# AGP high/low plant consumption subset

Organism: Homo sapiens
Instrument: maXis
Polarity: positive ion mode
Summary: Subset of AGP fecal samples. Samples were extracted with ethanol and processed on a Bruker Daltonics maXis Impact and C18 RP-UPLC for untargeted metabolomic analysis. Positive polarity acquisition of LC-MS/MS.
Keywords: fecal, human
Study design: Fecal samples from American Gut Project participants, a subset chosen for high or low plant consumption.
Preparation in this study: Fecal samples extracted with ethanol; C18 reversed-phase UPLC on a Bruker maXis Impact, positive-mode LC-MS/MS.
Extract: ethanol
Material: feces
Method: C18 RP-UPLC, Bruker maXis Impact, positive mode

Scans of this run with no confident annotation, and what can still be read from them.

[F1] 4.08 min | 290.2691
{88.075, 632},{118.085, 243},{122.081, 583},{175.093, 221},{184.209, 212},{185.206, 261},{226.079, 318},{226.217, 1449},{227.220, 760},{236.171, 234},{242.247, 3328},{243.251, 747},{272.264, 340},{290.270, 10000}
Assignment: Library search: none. Formula: undetermined. Small ions: 118.085 C5H12NO2+, 88.075 C4H10NO+.

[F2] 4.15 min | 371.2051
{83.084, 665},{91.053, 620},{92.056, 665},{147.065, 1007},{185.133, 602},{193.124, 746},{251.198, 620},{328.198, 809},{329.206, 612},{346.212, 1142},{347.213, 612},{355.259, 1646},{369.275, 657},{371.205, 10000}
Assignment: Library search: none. Formula: undetermined. Neutral losses: HNCO to 328.198.

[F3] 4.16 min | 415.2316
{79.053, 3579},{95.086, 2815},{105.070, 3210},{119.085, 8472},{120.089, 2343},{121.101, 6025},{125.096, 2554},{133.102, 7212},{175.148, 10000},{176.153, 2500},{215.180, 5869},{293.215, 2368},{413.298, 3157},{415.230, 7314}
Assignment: Ion formula probably C21H35O8+.

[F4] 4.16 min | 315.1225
{77.037, 695},{79.054, 635} C6H7+,{91.052, 1114},{102.093, 826},{105.034, 1486} C7H5O+,{105.068, 874} C8H9+,{135.112, 790},{149.059, 10000} C9H9O2+,{150.061, 695},{195.132, 682},{199.037, 682} C12H7O3+,{206.145, 826},{295.222, 635},{313.187, 1114}
Assignment: Likely formula C18H18O5 ([M+H]+, ion C18H19O5+). Confidence 0.81.
Candidates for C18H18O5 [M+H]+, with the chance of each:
Diethylene glycol dibenzoate, O=C(OCCOCCOC(=O)c1ccccc1)c1ccccc1 0.23
none of these 0.77

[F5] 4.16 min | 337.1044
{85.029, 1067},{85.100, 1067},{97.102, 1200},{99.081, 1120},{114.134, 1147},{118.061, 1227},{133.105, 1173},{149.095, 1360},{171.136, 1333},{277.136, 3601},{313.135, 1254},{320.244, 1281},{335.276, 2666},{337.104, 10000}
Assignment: Ion formula C18H18NaO5+; adduct and structure open. Another ion of the same compound would help confirm this.

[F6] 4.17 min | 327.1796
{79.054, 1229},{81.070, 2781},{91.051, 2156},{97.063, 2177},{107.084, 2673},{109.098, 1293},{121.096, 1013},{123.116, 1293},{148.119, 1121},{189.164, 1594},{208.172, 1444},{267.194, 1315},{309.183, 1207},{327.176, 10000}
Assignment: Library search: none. Formula: undetermined. Small ions: 123.116 C9H15+, 121.096 C4H13N2O2+, 81.070 C6H9+, 79.054 C6H7+.

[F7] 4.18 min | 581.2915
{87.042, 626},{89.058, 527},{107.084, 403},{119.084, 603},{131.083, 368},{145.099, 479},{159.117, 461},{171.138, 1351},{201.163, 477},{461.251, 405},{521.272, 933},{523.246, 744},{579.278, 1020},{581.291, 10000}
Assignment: Ion formula probably C28H46NaO11+.

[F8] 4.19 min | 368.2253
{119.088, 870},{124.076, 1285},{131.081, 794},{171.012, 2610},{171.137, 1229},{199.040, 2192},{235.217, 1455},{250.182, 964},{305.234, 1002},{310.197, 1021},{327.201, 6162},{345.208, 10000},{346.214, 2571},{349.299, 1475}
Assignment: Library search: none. Formula: undetermined.
